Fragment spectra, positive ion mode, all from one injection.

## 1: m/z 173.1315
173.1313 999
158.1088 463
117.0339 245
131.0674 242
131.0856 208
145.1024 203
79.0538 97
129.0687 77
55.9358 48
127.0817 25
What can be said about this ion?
Best ion formula, uncertain: C13H17+. This scan alone may not settle the call. RT 8.4 min.

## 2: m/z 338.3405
69.0684 999
57.0695 655 C4H9+
97.1004 592 C7H13+
81.0696 572 C6H9+
71.0848 542 C5H11+
83.0848 536 C6H11+
109.1002 505 C8H13+
85.0997 350
123.1153 330
95.0848 318 C7H11+
55.0525 290
114.0906 278 C6H12NO+
303.3028 276 C22H39+
97.0636 272
149.1308 264
100.0749 247 C5H10NO+
121.1021 229
43.0524 225
Identity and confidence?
A weak lead: FA 22:1 amide, C22H43NO, [M+H]+. RT 9.6 min.

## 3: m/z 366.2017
173.1281 999 C8H17N2O2+
207.1121 394 C11H15N2O2+
86.0957 283 C5H12N+
120.0807 135 C8H10N+
87.0547 117 C3H7N2O+
166.0870 76 C9H12NO2+
60.0436 46 C2H6NO+
253.1189 33
162.0928 32
132.1027 31
201.1242 27
150.0947 27
71.0369 26
208.1183 25
128.1062 24
348.1900 20
Which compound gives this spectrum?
[M+H]+ of C18H27N3O5; a weak lead is Ser-Leu-Phe, CC(C)CC(NC(=O)C(N)CO)C(=O)NC(Cc1ccccc1)C(=O)O or something close to it. RT 3.1 min.
Possible structures for C18H27N3O5 [M+H]+ (probability): Ser-Leu-Phe, CC(C)CC(NC(=O)C(N)CO)C(=O)NC(Cc1ccccc1)C(=O)O (0.26); Ser-Ile-Phe, CCC(C)C(NC(=O)C(N)CO)C(=O)NC(Cc1ccccc1)C(=O)O (0.07); other (0.67)

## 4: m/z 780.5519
60.0434 999 C2H6NO+
146.9781 414
184.0705 352
133.1003 232 C10H13+
283.1582 135
86.0964 131 C5H12N+
721.4932 124
597.4765 75
Annotation?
C44H79NO8P+; most likely C44H78NO8P as [M+H]+. No structure assigned. Likely class: Glycerophospholipids. RT 10.6 min.

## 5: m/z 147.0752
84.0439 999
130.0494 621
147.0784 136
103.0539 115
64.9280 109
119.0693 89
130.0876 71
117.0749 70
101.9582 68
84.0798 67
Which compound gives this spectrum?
Mass differences fit NH3 to 130.0494. Small ions: 130.0494 C5H8NO3+, 84.0439 C4H6NO+. Commonly read as 84.0439 (glutamate or glutamine fragment), though other structures fit. RT 3.4 min.

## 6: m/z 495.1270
495.1273 999 C25H20N4NaO6+ precursor
451.1373 636 C24H20N4NaO4+
211.0474 194 C10H8N2NaO2+
433.1256 175 C24H18N4NaO3+
434.1319 108
263.0789 41 C14H12N2NaO2+
405.1350 37
241.0968 35 C14H13N2O2+
477.1142 33 C25H18N4NaO5+
478.1245 33
452.1363 32
307.0690 23
374.1075 19
183.0872 15
367.0920 15
477.3701 14
324.0682 13
Which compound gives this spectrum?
C25H20N4NaO6+; most likely C25H20N4O6 as [M+Na]+. No structure assigned. Another ion of the same compound would help confirm this. RT 7.1 min.

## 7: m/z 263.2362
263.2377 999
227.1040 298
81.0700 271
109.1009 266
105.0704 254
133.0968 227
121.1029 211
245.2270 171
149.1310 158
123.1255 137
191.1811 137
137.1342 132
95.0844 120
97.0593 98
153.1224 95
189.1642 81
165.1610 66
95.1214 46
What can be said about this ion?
The ion is C18H31O+. May be an in-source fragment. RT 8.3 min.

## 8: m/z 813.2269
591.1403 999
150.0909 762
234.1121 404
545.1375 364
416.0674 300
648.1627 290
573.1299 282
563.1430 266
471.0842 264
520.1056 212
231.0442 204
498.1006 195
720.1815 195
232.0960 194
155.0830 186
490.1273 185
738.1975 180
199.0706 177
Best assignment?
Mass differences fit C2H5NO2 to 738.1975. RT 3.2 min.

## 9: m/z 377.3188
69.0689 999 C5H9+
157.1005 492 C12H13+
81.0698 210 C6H9+
41.0375 193
107.0849 156 C8H11+
83.0853 136 C6H11+
159.1161 134 C12H15+
142.0765 117 C11H10+•
55.0536 113 C4H7+
93.0695 103 C7H9+
57.0697 82 C4H9+
143.0866 79
155.0848 73 C12H11+
67.0527 58
43.0540 51 C3H7+
149.1309 47
129.0686 44
95.0844 44 C7H11+
Which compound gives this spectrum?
C28H41+; most likely C28H44O2 as [M+H-2H2O]+. No structure assigned. Likely class: Steroids and steroid derivatives. This scan alone may not settle the call. RT 10.2 min.
Possible structures for C28H44O2 [M+H-2H2O]+ (probability): 5,6-Epoxyergosterol, CC(C)C(C)C=CC(C)C1CCC2C3=CC4OC45CC(O)CCC5(C)C3CCC21C (0.19); CC(C)C(C)C=CC(C)C1CCC2C3=CCC4(O)CC(O)CCC4(C)C3=CCC21C (in silico) (0.04); CC(C)C(C)C=CC(C)C1CCC2C3=CC(O)C4=CC(O)CCC4(C)C3CCC21C (in silico) (0.04); other (0.73)

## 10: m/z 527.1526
527.1530 999 C26H24N4NaO7+ precursor
465.1502 266
255.0735 204 C12H12N2NaO3+
509.1409 186 C26H22N4NaO6+
295.0663 125 C11H11N4O6+
325.0808 96 C17H13N2O5+
483.1629 83 C25H24N4NaO5+
510.1487 56 C26H23N4NaO6+•
251.0741 25 C8H12N4NaO4+
363.1786 23
466.1552 22
268.0921 21 C11H14N3O5+
205.1918 17
405.1352 15 C25H17N4O2+
465.1011 15
497.1595 14
312.1044 11
396.1181 11 C20H18N3O6+
Which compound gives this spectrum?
C26H24N4NaO7+; most likely C26H24N4O7 as [M+Na]+. No structure assigned. RT 6.4 min.

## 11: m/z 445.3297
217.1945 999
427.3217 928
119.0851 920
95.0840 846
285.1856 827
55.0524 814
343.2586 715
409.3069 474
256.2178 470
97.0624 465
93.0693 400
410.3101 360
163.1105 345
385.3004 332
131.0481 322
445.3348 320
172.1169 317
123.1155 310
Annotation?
The ion is C28H45O4+. RT 10.0 min.

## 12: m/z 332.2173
86.0967 999 C5H12N+
131.0808 660 C5H11N2O2+
132.1017 552 C6H14NO2+
174.1488 494 C9H20NO2+
60.0438 176 C2H6NO+
86.0584 115
113.0712 95 C5H9N2O+
44.0489 81 C2H6N+
159.0752 75 C6H11N2O3+
74.0618 63
173.1255 53
193.1024 48
272.1634 47
122.0629 47
120.0821 45
130.0878 44
206.1290 43
232.0912 40
Best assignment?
Best ion formula, uncertain: C15H30N3O5+. RT 3.4 min.
Possible structures for C15H29N3O5 [M+H]+ (probability): Leu-Ser-Ile, CCC(C)C(NC(=O)C(CO)NC(=O)C(N)CC(C)C)C(=O)O (0.07); Marimastat, CNC(=O)C(NC(=O)C(CC(C)C)C(O)C(=O)NO)C(C)(C)C (0.06); Ser-Leu-Leu, CC(C)CC(NC(=O)C(CC(C)C)NC(=O)C(N)CO)C(=O)O (0.05); Ser-Leu-Ile, CCC(C)C(NC(=O)C(CC(C)C)NC(=O)C(N)CO)C(=O)O (0.05); Ser-Ile-Leu, CCC(C)C(NC(=O)C(N)CO)C(=O)NC(CC(C)C)C(=O)O (0.04); other (0.73)

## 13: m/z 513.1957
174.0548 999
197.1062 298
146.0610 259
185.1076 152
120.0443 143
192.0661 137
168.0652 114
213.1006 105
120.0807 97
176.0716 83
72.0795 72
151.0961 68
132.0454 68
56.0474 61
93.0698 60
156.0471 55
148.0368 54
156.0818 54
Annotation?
Small ions: 168.0652 C8H10NO3+, 120.0807 C8H10N+, 93.0698 C7H9+. RT 4.6 min.

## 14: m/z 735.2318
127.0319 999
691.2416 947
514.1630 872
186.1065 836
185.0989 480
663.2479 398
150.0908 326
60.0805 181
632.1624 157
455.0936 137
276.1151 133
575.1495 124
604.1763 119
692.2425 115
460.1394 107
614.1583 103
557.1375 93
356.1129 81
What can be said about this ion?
Mass differences fit CO2 to 691.2416. Small ions: 60.0805 C3H10N+. RT 2.9 min.

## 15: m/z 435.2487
155.0092 999 C3H8O5P+
337.2712 994
186.2205 460
263.2360 311 C18H31O+
109.1006 280 C8H13+
95.0862 266 C7H11+
245.2276 211
173.0202 175 C3H10O6P+
107.0848 161 C8H11+
105.0700 157 C8H9+
161.1348 132
111.0806 125 C7H11O+
97.1002 124 C7H13+
187.2252 106
165.1652 103
163.1501 100
81.0687 97
141.1293 88
Identity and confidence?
Likely the lipid LPA 18:2 (C21H39O7P, [M+H]+). RT 7.2 min.

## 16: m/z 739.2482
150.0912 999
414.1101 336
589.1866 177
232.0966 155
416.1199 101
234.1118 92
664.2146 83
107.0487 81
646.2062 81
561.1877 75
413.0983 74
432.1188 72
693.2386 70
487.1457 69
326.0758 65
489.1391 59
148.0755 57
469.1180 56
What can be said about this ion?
Small ions: 150.0912 C9H12NO+. Ranked ion formulas (unconfirmed): C40H39N2O12+, score 0.11. RT 4.6 min.

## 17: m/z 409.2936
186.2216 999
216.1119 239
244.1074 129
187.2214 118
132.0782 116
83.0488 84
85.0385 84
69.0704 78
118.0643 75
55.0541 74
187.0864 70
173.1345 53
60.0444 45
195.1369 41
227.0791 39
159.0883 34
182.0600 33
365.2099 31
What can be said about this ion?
The ion is C24H41O5+. Another ion of the same compound would help confirm this. Much of the strong signal is not assigned to this ion. RT 7.5 min.

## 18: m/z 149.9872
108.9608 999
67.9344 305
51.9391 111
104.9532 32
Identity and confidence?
Reads as inorganic or metal-containing ion. This scan alone may not settle the call. RT 13.5 min.

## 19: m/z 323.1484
55.0535 999 C4H7+
173.0225 514
203.0337 437
175.0387 350 C10H7O3+
189.0174 235
67.0534 202 C5H7+
191.0328 165 C10H7O4+
119.0478 126
199.0391 111
69.0686 109
213.0535 99
81.0680 88
189.0555 82
43.0542 79 C3H7+
190.0234 75
147.0421 74
162.0300 72
217.0529 72
Which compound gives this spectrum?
C17H23O6+; most likely C17H22O6 as [M+H]+. No structure assigned. This scan alone may not settle the call. RT 6.6 min.

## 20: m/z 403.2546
86.0965 999 C5H12N+
72.0798 773 C4H10N+
74.0594 280 C3H8NO+
128.1067 156 C7H14NO+
187.1447 147 C9H19N2O2+
69.0688 97 C5H9+
173.1253 74
44.0487 73 C2H6N+
138.0922 67
84.0798 63 C5H10N+
70.0648 54 C4H8N+
55.0526 48
103.0533 45 C8H7+
129.1006 38
134.0953 35
183.1106 34
235.1123 31
169.1291 29
What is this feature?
C18H35N4O6+; most likely C18H34N4O6 as [M+H]+. No structure assigned. This scan alone may not settle the call. RT 2.1 min.

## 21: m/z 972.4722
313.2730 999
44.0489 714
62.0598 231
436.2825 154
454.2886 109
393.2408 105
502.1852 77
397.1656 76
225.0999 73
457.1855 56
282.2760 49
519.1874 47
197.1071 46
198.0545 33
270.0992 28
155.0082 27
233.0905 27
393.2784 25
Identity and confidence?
Small ions: 62.0598 C2H8NO+, 44.0489 C2H6N+. RT 7.0 min.

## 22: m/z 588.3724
138.0910 999 C8H12NO+
126.0901 226
156.1019 206 C8H14NO2+
95.0844 204
94.0659 156 C6H8N+
360.2866 121
81.0701 101 C6H9+
93.0672 85
82.0632 85
109.1007 78 C8H13+
57.0698 78 C4H9+
67.0552 75
95.0504 61
326.2810 61
151.1467 57
43.0539 56 C3H7+
190.1215 52 C12H16NO+
123.1171 49 C9H15+
Identity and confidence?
C30H54NO10+; most likely C30H53NO10 as [M+H]+. No structure assigned. This scan alone may not settle the call. RT 9.8 min.

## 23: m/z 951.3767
213.1026 999 C13H13N2O+
440.1718 396
228.0762 102 C12H10N3O2+
458.1807 63
185.1069 25
214.1045 23
Which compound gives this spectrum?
C50H51N10O10+; most likely C25H25N5O5 as [2M+H]+. No structure assigned. Another ion of the same compound would help confirm this. RT 4.6 min.

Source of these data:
Species: Penicillium atrosanguineum
Acquired on: 6545 Q-TOF LC/MS
Preparation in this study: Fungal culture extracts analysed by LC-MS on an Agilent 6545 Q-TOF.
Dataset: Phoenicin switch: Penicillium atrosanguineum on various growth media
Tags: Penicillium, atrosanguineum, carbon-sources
